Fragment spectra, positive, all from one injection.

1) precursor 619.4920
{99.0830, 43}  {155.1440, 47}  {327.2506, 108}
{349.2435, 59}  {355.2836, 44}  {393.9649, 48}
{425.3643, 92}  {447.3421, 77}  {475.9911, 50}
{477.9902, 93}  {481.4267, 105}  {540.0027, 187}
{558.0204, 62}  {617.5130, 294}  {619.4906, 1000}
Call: The ion is C36H68NaO6+. This scan alone may not settle the call. Elutes at 12.6 min.

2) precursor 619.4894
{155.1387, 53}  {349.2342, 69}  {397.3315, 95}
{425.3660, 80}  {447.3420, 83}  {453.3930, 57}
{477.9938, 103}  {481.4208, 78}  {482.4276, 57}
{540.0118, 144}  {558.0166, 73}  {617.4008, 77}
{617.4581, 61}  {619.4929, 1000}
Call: Ion formula probably C36H68NaO6+. Elutes at 12.6 min.

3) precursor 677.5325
{155.0665, 73}[C6H12NaO3+]  {211.2063, 45}[C14H27O+]  {239.2406, 41}
{265.1785, 80}  {327.2516, 42}  {355.2808, 41}
{421.2974, 56}  {449.3194, 37}[C25H46NaO5+]  {523.4701, 140}
{524.4766, 101}  {545.4536, 115}[C33H62NaO4+ loss of C6H12O3]  {546.4599, 72}
{573.4841, 43}  {675.5154, 284}  {677.5310, 1000}[C39H74NaO7+ (precursor)]
Call: Ion formula probably C39H74NaO7+. Likely class: Glycerolipids. (p = 0.80). Elutes at 12.6 min.

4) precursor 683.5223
{379.2926, 39}  {383.3120, 48}  {405.2951, 43}[C23H42NaO4+]
{574.4849, 42}  {595.4625, 45}  {617.5093, 148}
{618.5157, 45}  {619.4852, 156}[C36H68NaO6+ loss of C5H4]  {620.4832, 35}
{683.5217, 1000}[C41H72NaO6+ (precursor)]
Call: Ion formula probably C41H72NaO6+. Elutes at 12.6 min.

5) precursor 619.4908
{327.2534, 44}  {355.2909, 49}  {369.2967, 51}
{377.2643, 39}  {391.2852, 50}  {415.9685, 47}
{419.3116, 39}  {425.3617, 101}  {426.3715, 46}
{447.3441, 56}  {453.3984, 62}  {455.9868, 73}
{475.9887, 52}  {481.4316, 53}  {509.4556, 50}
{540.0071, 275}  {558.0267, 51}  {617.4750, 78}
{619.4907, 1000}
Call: Ion formula probably C36H68NaO6+. Elutes at 12.7 min.

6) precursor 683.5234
{383.3146, 102}  {405.2969, 138}  {427.2785, 37}[C25H40NaO4+]
{573.4892, 62}[C37H65O4+ loss of C4H7NaO2]  {574.4963, 62}[C37H66O4+•]  {595.4709, 52}
{617.5150, 182}[C39H69O5+ loss of C2H3NaO]  {618.5099, 55}  {619.4910, 157}
{683.5226, 1000}[C41H72NaO6+ (precursor)]
Call: Ion formula probably C41H72NaO6+. Elutes at 12.7 min.

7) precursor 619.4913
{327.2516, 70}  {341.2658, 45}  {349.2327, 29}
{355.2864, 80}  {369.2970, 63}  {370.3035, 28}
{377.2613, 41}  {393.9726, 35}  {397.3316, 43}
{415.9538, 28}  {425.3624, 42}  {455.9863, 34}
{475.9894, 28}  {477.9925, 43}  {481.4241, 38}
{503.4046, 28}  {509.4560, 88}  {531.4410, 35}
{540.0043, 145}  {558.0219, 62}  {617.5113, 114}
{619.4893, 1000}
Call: Ion formula probably C36H68NaO6+. Elutes at 12.7 min.

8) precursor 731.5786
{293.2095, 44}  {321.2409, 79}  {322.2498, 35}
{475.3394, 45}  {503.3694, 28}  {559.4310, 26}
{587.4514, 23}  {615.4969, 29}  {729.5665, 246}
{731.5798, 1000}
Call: Formula candidates: C45H79O7+ 0.71. Top candidate: [M+H]+ of C45H78O7. Assuming C45H79O7+: peaks explained: 615.4969 C39H67O5+, 559.4310 C35H59O5+, 503.3694 C31H51O5+, 475.3394 C29H47O5+, 321.2409 C20H33O3+, 293.2095 C18H29O3+. Elutes at 12.7 min.

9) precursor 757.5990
{293.2059, 32}[C16H30NaO3+]  {321.2394, 53}  {379.2845, 23}[C23H39O4+]
{437.3664, 34}  {453.3561, 24}  {475.3395, 53}
{619.4856, 76}[C36H68NaO6+ loss of C9H14O]  {620.5002, 34}  {620.5424, 22}
{641.5179, 44}  {642.5129, 30}[C39H71NaO5+•]  {755.5799, 133}
{757.5941, 1000}[C45H82NaO7+ (precursor)]
Call: The ion is C45H82NaO7+. Likely class: Glycerolipids. (p = 0.92). Elutes at 12.8 min.

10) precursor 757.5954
{135.0018, 31}  {293.2090, 44}  {321.2387, 109}[C18H34NaO3+]
{475.3377, 63}  {476.3429, 34}  {613.4791, 30}[C37H66NaO5+ loss of C8H16O2]
{618.5184, 39}  {619.4894, 156}  {620.4928, 64}
{641.5174, 46}  {642.5134, 43}[C39H71NaO5+•]  {755.5755, 85}
{757.5975, 1000}[C45H82NaO7+ (precursor)]
Call: Ion formula probably C45H82NaO7+. Elutes at 12.8 min.

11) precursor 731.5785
{141.1281, 10}[C9H17O+]  {293.2080, 40}[C16H30NaO3+]  {321.2402, 144}
{322.2416, 23}  {323.2464, 10}  {411.3451, 26}
{412.3568, 15}  {433.3336, 9}  {447.3138, 16}
{461.3664, 10}  {475.3388, 42}[C27H48NaO5+]  {476.3401, 11}
{503.3710, 25}[C29H52NaO5+]  {559.4365, 15}  {615.5046, 22}
{616.4978, 16}  {643.5278, 13}  {729.5615, 63}
{731.5811, 1000}[C43H80NaO7+ (precursor)]
Call: Ion formula probably C43H80NaO7+. (p = 0.66). Elutes at 12.8 min.

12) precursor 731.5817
{181.0838, 24}[C8H14NaO3+]  {293.2068, 33}[C16H30NaO3+]  {321.2406, 132}
{322.2398, 20}  {323.2507, 23}  {381.3021, 12}
{411.3546, 20}  {412.3532, 25}  {439.3820, 15}
{447.3074, 37}[C25H44NaO5+]  {475.3422, 39}  {477.3501, 29}[C27H50NaO5+]
{587.4711, 26}  {615.4946, 18}[C37H68NaO5+ loss of C6H12O2]  {616.5118, 19}
{617.5209, 13}  {643.5261, 32}  {645.4999, 17}[C38H70NaO6+ loss of C5H10O]
{671.5266, 13}  {729.5614, 116}  {731.5803, 1000}[C43H80NaO7+ (precursor)]
Call: Ion formula probably C43H80NaO7+. Elutes at 12.9 min.

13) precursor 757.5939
{265.1762, 14}[C14H26NaO3+]  {319.2239, 61}  {321.2409, 83}
{439.3821, 15}  {475.3467, 43}  {476.3353, 14}
{529.3886, 19}[C31H54NaO5+]  {586.4540, 13}[C35H63NaO5+•]  {619.4924, 29}
{641.5117, 37}[C39H70NaO5+ loss of C6H12O2]  {642.5206, 19}[C39H71NaO5+•]  {691.5557, 24}
{755.5757, 37}  {757.5966, 1000}[C45H82NaO7+ (precursor)]
Call: Ion formula probably C45H82NaO7+. Elutes at 12.9 min.

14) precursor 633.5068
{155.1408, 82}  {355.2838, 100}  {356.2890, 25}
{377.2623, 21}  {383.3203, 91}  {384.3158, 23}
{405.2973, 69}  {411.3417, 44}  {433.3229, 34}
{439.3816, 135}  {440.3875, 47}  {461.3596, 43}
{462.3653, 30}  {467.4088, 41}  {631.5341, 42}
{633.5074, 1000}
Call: The ion is C37H70NaO6+. Elutes at 13.0 min.

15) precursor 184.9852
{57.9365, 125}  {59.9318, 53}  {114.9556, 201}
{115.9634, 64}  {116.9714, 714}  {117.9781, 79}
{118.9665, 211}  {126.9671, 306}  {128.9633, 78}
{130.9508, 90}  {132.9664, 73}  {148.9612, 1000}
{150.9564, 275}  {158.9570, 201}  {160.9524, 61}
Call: Likely inorganic or metal-containing ion. (p = 0.80). Elutes at 13.2 min.

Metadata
Source given for the study: food metagenome
MS platform: maXis
Study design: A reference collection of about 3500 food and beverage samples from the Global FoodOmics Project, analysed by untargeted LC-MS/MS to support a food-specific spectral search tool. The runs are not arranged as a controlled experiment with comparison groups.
Material: food and beverage
Extract: ethanol
Method: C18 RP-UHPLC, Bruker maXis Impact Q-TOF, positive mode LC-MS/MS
Project: Global Foodomics dataset 3500
Tags: food
